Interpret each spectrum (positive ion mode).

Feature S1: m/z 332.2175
- TALL (above 33% of base peak): 173.1270 [C8H17N2O2+] 201.1230 [C9H17N2O3+] 86.0964 [C5H12N+] 332.2202 [C15H30N3O5+ (precursor)]
- MEDIUM (8-33%): 330.1985 219.1374 [C14H19O2+] 84.0819 [C5H10N+] 330.1322 132.1039 202.1268
Assignment: Ion C15H30N3O5+, likely [M+H]+ of C15H29N3O5; structure open. Confidence 0.79. RT 2.5 min.
Candidates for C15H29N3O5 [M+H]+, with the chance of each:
- Ser-Leu-Leu, CC(C)CC(NC(=O)C(CC(C)C)NC(=O)C(N)CO)C(=O)O (0.20)
- Ser-Ile-Ile, CCC(C)C(NC(=O)C(NC(=O)C(N)CO)C(C)CC)C(=O)O (0.11)
- Ser-Ile-Leu, CCC(C)C(NC(=O)C(N)CO)C(=O)NC(CC(C)C)C(=O)O (0.08)
- Thr-Val-Leu, CC(C)CC(NC(=O)C(NC(=O)C(N)C(C)O)C(C)C)C(=O)O (0.06)
- Ser-Leu-Ile, CCC(C)C(NC(=O)C(CC(C)C)NC(=O)C(N)CO)C(=O)O (0.05)
- none of these (0.50)

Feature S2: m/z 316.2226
- TALL (above 33% of base peak): 86.0976 [C5H12N+] 185.1278 [C9H17N2O2+] 314.2111 157.1344 [C8H17N2O+]
- MEDIUM (8-33%): 149.0596 [C9H9O2+] 84.0823 245.1852 [C12H25N2O3+ (loss of C3H5NO)] 172.1079 [C7H14N3O2+] 295.1087 314.0983
Assignment: Ion C15H30N3O4+, likely [M+H]+ of C15H29N3O4; structure open. This scan alone may not settle the call. Confidence 0.73. RT 2.5 min.
Candidates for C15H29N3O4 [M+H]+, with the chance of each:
- Leu-Ala-Leu, CC(C)CC(N)C(=O)NC(C)C(=O)NC(CC(C)C)C(=O)O (0.12)
- Ala-Leu-Leu, CC(C)CC(NC(=O)C(CC(C)C)NC(=O)C(C)N)C(=O)O (0.06)
- Ala-Ile-Ile, CCC(C)C(NC(=O)C(NC(=O)C(C)N)C(C)CC)C(=O)O (0.05)
- Ala-Ile-Leu, CCC(C)C(NC(=O)C(C)N)C(=O)NC(CC(C)C)C(=O)O (0.04)
- Ile-Ala-Ile, CCC(C)C(N)C(=O)NC(C)C(=O)NC(C(=O)O)C(C)CC (0.04)
- none of these (0.69)

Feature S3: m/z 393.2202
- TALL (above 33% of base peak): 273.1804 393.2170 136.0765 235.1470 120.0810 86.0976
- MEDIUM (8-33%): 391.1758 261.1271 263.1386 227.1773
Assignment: Small ions: 136.0765 C8H10NO+, 120.0810 C8H10N+. Often a marker: 136.0765 (tyrosine immonium), 120.0810 (phenylalanine immonium); isomers are possible. No formula scored well. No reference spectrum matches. RT 2.5 min.

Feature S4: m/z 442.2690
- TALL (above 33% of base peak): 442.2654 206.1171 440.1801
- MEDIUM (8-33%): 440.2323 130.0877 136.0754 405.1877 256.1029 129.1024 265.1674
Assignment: Tentative composition C25H36N3O4+. This scan alone may not settle the call. RT 2.5 min.

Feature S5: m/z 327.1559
- TALL (above 33% of base peak): 292.1173 [C15H18NO5+ (loss of H2O + NH3)] 250.1068 [C13H16NO4+ (loss of C2H7NO2)] 267.1330 [C13H19N2O4+ (loss of C2H4O2)] 327.1565 [C15H23N2O6+ (precursor)] 222.1149 274.1107
- MEDIUM (8-33%): 164.0712 [C9H10NO2+] 249.1252 136.0788 182.0824
Assignment: Tentative composition C15H23N2O6+. Confidence 0.52. RT 2.6 min.

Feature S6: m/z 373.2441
- TALL (above 33% of base peak): 185.1280 [C9H17N2O2+] 157.1326 [C8H17N2O+] 373.2442 [C17H33N4O5+ (precursor)] 86.0974 [C5H12N+] 243.1337 [C11H19N2O4+] 189.1093 371.1651 186.1314
- MEDIUM (8-33%): 355.2228 371.2006
Assignment: Tentative composition C17H33N4O5+. Confidence 0.58. RT 2.6 min.
Candidates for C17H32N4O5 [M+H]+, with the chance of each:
- CCC(C)C(NC(=O)C(C)N)C(=O)NC(C)C(=O)NC(C(=O)O)C(C)C (0.08)
- CCC(C)C(NC(=O)CNC(=O)C(CC(C)C)NC(=O)CCN)C(=O)O (0.07)
- none of these (0.85)

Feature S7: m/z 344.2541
- TALL (above 33% of base peak): 213.1588 [C11H21N2O2+] 86.0989 229.1548 [C11H21N2O3+]
- MEDIUM (8-33%): 185.1630 [C10H21N2O+] 344.2527 [C17H34N3O4+ (precursor)] 342.2365 227.1713 230.1587 193.1032 159.0898
Assignment: Ion C17H34N3O4+, likely [M+H]+ of C17H33N3O4; structure open. This scan alone may not settle the call. Confidence 0.75. RT 2.6 min.
Candidates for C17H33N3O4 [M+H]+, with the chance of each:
- Ile-Val-Ile, CCC(C)C(N)C(=O)NC(C(=O)NC(C(=O)O)C(C)CC)C(C)C (0.17)
- Leu-Val-Ile, CCC(C)C(NC(=O)C(NC(=O)C(N)CC(C)C)C(C)C)C(=O)O (0.06)
- Ile-Val-Leu, CCC(C)C(N)C(=O)NC(C(=O)NC(CC(C)C)C(=O)O)C(C)C (0.05)
- Leu-Val-Leu, CC(C)CC(N)C(=O)NC(C(=O)NC(CC(C)C)C(=O)O)C(C)C (0.04)
- none of these (0.68)

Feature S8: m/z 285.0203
- TALL (above 33% of base peak): 156.0114 [C6H6NO2S+ from *S(=O)(=O)c1ccc(N)cc1] 285.0207 [C10H10ClN4O2S+ (precursor)]
- MEDIUM (8-33%): 108.0448 [C6H6NO+] 92.0500 [C6H6N+ from *c1ccc(N)cc1]
- SHORT (below 8%): 84.0806 109.0503 157.0094 219.0466 221.1404 283.1979
Assignment: Likely Sulfachloropyridazine, Nc1ccc(S(=O)(=O)Nc2ccc(Cl)nn2)cc1 (C10H9ClN4O2S, [M+H]+). Class: Benzene and substituted derivatives. Confidence 0.87. RT 2.6 min.
Candidates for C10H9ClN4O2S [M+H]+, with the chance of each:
- Sulfachloropyridazine, Nc1ccc(S(=O)(=O)Nc2ccc(Cl)nn2)cc1 (0.87)
- Sulfaclozine, Nc1ccc(S(=O)(=O)Nc2cncc(Cl)n2)cc1 (0.04)
- none of these (0.09)

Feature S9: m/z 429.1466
- TALL (above 33% of base peak): 331.1681 [C15H27N2O4S+ (loss of H3PO4)] 429.1446 [C15H30N2O8PS+ (precursor)]
- MEDIUM (8-33%): 332.1779 86.0970 [C5H12N+] 159.0594 [C6H11N2OS+] 156.0763 427.2536 142.0869 [C7H12NO2+] 261.1260 116.0711 [C5H10NO2+]
Assignment: Ion C15H30N2O8PS+, likely [M+H]+ of C15H29N2O8PS; structure open. This scan alone may not settle the call. Confidence 0.90. RT 2.6 min.
Candidates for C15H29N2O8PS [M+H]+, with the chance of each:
- butanoyl-4'-phosphopantetheine, CCCC(=O)SCCNC(=O)CCNC(=O)C(O)C(C)(C)COP(=O)(O)O (0.10)
- none of these (0.90)

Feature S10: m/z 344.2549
- TALL (above 33% of base peak): 213.1599 [C11H21N2O2+] 185.1645 [C10H21N2O+] 344.2541 [C17H34N3O4+ (precursor)] 86.0971 [C5H12N+]
- MEDIUM (8-33%): 227.1747 [C12H23N2O2+] 245.1892 199.1784 231.1704 [C11H23N2O3+] 342.2383 132.1022 [C6H14NO2+]
Assignment: Tentatively Ile-Val-Leu, CCC(C)C(N)C(=O)NC(C(=O)NC(CC(C)C)C(=O)O)C(C)C or a related isomer (C17H33N3O4, [M+H]+). Class: Polypeptides. Confidence 0.50. RT 2.6 min.

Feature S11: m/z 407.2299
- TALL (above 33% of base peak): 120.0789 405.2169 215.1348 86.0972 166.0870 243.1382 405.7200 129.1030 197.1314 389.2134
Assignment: Tentative composition C20H31N4O5+. This scan alone may not settle the call. RT 2.7 min.

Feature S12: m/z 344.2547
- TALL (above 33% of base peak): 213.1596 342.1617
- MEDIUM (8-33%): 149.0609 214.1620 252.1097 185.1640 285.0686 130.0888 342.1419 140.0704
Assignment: The ion is C17H34N3O4+. This scan alone may not settle the call. RT 2.7 min.

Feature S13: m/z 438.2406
- TALL (above 33% of base peak): 438.2404 [C25H32N3O4+ (precursor)] 292.2072 [C21H26N+]
- MEDIUM (8-33%): 147.0439 [C9H7O2+] 204.1009 [C12H14NO2+] 86.0959 [C5H12N+] 436.2202 221.1332 [C17H17+] 274.1954 120.0802 [C8H10N+] 436.7202
Assignment: [M+H]+ of C25H31N3O4; best candidate, uncertain: Dicoumaroyl Spermidine, O=C(C=Cc1ccc(O)cc1)NCCCCNCCCNC(=O)C=Cc1ccc(O)cc1. Confidence 0.60. RT 2.7 min.
Candidates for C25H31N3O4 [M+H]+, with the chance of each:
- Dicoumaroyl Spermidine, O=C(C=Cc1ccc(O)cc1)NCCCCNCCCNC(=O)C=Cc1ccc(O)cc1 (0.60)
- NCCCNCCCCN(C(=O)C=Cc1ccc(O)cc1)C(=O)C=Cc1ccc(O)cc1 (0.03)
- none of these (0.37)

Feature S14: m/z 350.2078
- TALL (above 33% of base peak): 185.1292 [C9H17N2O2+] 157.1335 [C8H17N2O+]
- MEDIUM (8-33%): 86.0961 [C5H12N+] 166.0866 [C9H12NO2+] 120.0820 348.1746 279.1724 186.1287 [C13H16N+] 348.2186 132.1024 [C6H14NO2+]
Assignment: Ion C18H28N3O4+, likely [M+H]+ of C18H27N3O4; structure open. Confidence 0.84. RT 2.8 min.
Candidates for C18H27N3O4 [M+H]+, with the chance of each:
- Ala-Leu-Phe, CC(C)CC(NC(=O)C(C)N)C(=O)NC(Cc1ccccc1)C(=O)O (0.15)
- Ala-Ile-Phe, CCC(C)C(NC(=O)C(C)N)C(=O)NC(Cc1ccccc1)C(=O)O (0.13)
- Leu-Ala-Phe, CC(C)CC(N)C(=O)NC(C)C(=O)NC(Cc1ccccc1)C(=O)O (0.04)
- none of these (0.68)

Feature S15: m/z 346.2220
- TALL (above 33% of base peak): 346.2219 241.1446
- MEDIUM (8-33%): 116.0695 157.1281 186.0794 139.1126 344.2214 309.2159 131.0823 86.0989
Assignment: Small ions: 139.1126 C9H15O+, 116.0695 C5H10NO2+. No formula scored well. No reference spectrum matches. RT 2.8 min.

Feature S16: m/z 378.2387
- TALL (above 33% of base peak): 213.1593 [C11H21N2O2+] 120.0783 376.2220 185.1655 [C10H21N2O+] 86.0968 [C5H12N+] 265.1522 [C14H21N2O3+] 229.1541 [C11H21N2O3+] 247.1441 [C14H19N2O2+] 166.0887 277.1495
Assignment: Tentative composition C20H32N3O4+. Confidence 0.64. RT 2.8 min.

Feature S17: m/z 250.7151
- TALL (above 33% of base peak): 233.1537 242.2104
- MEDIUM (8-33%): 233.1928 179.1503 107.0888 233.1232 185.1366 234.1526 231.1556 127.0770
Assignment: No formula scored well. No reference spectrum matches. RT 3.0 min.

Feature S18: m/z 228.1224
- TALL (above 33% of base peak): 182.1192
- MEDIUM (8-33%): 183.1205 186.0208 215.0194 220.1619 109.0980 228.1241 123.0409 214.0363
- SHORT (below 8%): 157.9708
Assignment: The ion is C11H18NO4+. This scan alone may not settle the call. RT 3.0 min.

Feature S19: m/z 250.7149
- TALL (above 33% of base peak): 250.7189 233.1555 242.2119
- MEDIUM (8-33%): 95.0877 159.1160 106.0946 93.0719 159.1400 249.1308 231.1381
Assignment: No formula scored well. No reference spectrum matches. RT 3.0 min.

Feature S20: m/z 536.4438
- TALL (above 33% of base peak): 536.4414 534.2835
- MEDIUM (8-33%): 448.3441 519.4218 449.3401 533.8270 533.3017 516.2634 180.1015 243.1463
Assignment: Tentative composition C31H58N3O4+. This scan alone may not settle the call. RT 3.0 min.

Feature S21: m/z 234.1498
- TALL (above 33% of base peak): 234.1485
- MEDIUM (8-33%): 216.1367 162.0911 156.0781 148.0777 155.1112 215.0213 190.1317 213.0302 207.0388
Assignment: The ion is C14H20NO2+. Much of the strong signal is not assigned to this ion. RT 3.0 min.

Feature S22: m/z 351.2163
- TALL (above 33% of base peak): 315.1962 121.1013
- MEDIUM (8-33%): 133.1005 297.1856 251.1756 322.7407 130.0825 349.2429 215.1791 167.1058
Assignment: Neutral losses: 2 H2O to 315.1962, 3 H2O to 297.1856. Formula candidates: C20H31O5+ (score 0.80, explains 42%). The first would be C20H30O5 as [M+H]+. Assuming C20H31O5+: fragment formulas: 315.1962 C20H27O3+, 297.1856 C20H25O2+, 215.1791 C16H23+, 167.1058 C10H15O2+, 133.1005 C10H13+, 121.1013 C9H13+. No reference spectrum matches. RT 3.0 min.

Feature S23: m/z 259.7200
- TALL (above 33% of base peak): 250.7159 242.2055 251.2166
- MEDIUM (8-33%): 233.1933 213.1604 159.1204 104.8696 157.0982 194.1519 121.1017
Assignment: No formula scored well. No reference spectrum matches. RT 3.0 min.

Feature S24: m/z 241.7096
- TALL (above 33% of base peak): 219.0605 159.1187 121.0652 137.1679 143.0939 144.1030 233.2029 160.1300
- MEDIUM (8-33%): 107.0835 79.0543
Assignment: No formula scored well. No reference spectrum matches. RT 3.1 min.

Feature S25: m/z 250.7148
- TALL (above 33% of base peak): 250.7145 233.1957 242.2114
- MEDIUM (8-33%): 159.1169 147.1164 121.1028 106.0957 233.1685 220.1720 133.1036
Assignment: No formula scored well. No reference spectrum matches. RT 3.1 min.

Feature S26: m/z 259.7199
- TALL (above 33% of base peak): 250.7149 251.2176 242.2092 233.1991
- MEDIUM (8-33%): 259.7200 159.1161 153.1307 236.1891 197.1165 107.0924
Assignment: No formula scored well. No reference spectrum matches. RT 3.1 min.

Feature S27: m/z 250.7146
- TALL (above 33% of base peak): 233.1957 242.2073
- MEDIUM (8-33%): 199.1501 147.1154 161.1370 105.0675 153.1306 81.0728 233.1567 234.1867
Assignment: No formula scored well. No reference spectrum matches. RT 3.1 min.

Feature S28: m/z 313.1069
- TALL (above 33% of base peak): 295.0981 [C18H15O4+ (loss of H2O)] 267.0999 [C17H15O3+ (loss of CH2O2)]
- MEDIUM (8-33%): 296.0985 275.2010 149.0644 249.0869 223.0720 107.0866 [C8H11+]
- SHORT (below 8%): 243.1508 134.0612
Assignment: Ion C18H17O5+, likely [M+H]+ of C18H16O5; structure open. Confidence 0.88. RT 3.1 min.

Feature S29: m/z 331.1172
- TALL (above 33% of base peak): 295.0952 [C18H15O4+ (loss of 2 H2O)] 267.1006 [C17H15O3+ (loss of CH2O2 + H2O)]
- MEDIUM (8-33%): 249.0891 [C17H13O2+ (loss of CH6O4)] 225.0936 313.1069 [C18H17O5+ (loss of H2O)] 296.0995 210.0694 207.0825 149.0603 [C9H9O2+] 277.0837 [C18H13O3+ (loss of 3 H2O)]
Assignment: Ion C18H19O6+, likely [M+H]+ of C18H18O6; structure open. Confidence 0.83. RT 3.1 min.

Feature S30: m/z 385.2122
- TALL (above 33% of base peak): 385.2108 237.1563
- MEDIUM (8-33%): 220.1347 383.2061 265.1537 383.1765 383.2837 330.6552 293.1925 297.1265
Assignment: Tentative composition C22H29N2O4+. RT 3.1 min.

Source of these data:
Source: Mus musculus
MS platform: maXis
Study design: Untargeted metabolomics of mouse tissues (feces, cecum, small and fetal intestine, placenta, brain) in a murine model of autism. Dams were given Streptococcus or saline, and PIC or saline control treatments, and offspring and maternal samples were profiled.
Sample: material: cecum
Data set: CalTech murine model autism study
Keywords: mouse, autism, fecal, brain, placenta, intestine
